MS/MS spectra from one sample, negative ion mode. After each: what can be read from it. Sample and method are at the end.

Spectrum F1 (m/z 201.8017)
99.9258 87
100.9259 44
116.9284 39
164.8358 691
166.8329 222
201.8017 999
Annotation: Likely inorganic or metal-containing ion. RT = 5.9 min CE 30.

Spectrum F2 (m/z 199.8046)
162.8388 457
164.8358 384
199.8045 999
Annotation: Likely inorganic or metal-containing ion. A better scan would help confirm this. RT = 5.9 min CE 30.

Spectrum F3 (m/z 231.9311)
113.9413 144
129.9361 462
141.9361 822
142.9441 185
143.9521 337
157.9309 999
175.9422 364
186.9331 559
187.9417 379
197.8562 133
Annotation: Likely inorganic or metal-containing ion. RT = 5.8 min CE 30.

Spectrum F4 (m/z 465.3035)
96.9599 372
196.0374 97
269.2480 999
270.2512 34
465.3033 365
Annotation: Tentatively cholesterol sulfate, CC(C)CCCC(C)C1CCC2C3CC=C4CC(OS(=O)(=O)O)CCC4(C)C3CCC12C or a related isomer (C27H46O4S, [M-H]-). RT = 5.9 min CE 30.
Peaks:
- 96.9599: HO4S-
- 269.2480: C17H33O2-
- 465.3033: precursor

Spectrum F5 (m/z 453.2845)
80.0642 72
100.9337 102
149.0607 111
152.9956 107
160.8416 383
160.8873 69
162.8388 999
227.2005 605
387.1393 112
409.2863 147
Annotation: Tentative composition C25H41O7-. Some main peaks are unassigned, so the spectrum may be mixed. RT = 5.8 min CE 30.

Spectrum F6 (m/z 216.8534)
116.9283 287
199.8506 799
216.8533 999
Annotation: Likely inorganic or metal-containing ion. RT = 5.9 min CE 30.

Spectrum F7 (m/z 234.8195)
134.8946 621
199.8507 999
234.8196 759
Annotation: Likely inorganic or metal-containing ion. RT = 5.8 min CE 30.

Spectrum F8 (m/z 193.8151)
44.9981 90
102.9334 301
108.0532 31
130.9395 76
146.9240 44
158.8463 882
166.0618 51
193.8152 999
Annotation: Likely inorganic or metal-containing ion. RT = 5.8 min CE 30.

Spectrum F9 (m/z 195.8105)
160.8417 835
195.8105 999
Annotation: Likely inorganic or metal-containing ion. A better scan would help confirm this. RT = 5.8 min CE 30.

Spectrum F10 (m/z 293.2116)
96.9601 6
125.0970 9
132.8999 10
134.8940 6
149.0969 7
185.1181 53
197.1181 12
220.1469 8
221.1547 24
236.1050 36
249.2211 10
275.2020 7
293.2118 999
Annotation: Probably FA 18:3;O, C18H30O3, as [M-H]-. RT = 5.9 min CE 30.
Peaks:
- 125.0970: C8H13O-
- 149.0969: C10H13O-
- 185.1181: C10H17O3-
- 197.1181: C11H17O3- (C7H12 lost)
- 220.1469: C14H20O2-•
- 221.1547: C14H21O2- (C4H8O lost)
- 249.2211: C17H29O- (CO2 lost)
- 275.2020: C18H27O2- (H2O lost)
- 293.2118: precursor

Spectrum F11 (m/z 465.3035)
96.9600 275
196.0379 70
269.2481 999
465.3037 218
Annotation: Tentatively cholesterol sulfate, CC(C)CCCC(C)C1CCC2C3CC=C4CC(OS(=O)(=O)O)CCC4(C)C3CCC12C or a related isomer (C27H46O4S, [M-H]-). RT = 5.8 min CE 30.
Peaks:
- 96.9600: HO4S-
- 269.2481: C17H33O2-
- 465.3037: precursor

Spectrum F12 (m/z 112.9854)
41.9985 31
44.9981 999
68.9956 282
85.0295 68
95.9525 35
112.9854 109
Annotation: Ion formula C2F3O2-; adduct and structure open. Some main peaks are unassigned, so the spectrum may be mixed. RT = 5.8 min CE 30.

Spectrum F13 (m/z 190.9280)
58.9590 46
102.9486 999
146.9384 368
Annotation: Likely inorganic or metal-containing ion. RT = 5.8 min CE 30.

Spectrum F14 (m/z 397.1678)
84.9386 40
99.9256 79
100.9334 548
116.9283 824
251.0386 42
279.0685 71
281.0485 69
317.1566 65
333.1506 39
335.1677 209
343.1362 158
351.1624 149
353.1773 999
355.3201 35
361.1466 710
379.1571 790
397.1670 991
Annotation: Losses from the precursor: H2O to 379.1571, 2 H2O to 361.1466, CO2 to 353.1773, 3 H2O to 343.1362. RT = 5.9 min CE 30.

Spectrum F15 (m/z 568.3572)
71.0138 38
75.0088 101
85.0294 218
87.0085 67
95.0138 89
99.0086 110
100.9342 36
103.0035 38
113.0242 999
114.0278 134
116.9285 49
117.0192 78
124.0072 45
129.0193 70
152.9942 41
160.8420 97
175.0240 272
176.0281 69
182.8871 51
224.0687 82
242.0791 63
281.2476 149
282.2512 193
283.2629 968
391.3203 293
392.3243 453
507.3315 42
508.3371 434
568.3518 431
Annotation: Tentative composition C31H51O9-. What was isolated is the M+1 isotope of that ion. RT = 5.9 min CE 30.

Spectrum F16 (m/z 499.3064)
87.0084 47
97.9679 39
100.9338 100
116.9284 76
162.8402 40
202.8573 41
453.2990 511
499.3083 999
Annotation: Tentative composition C30H43O6-. A better scan would help confirm this. RT = 5.9 min CE 30.
Peaks:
- 87.0084: C3H3O3-
- 453.2990: C29H41O4- (CH2O2 lost)
- 499.3083: precursor

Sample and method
Sample origin: Mus musculus
MS platform: Thermo Orbitrap Exploris 120
Run details: treatment: saline control (gavage); time: 8 weeks; material: ileal contents; strain: C57BL/6J; extract: 80% methanol-water; dose: 0 mg/kg
Data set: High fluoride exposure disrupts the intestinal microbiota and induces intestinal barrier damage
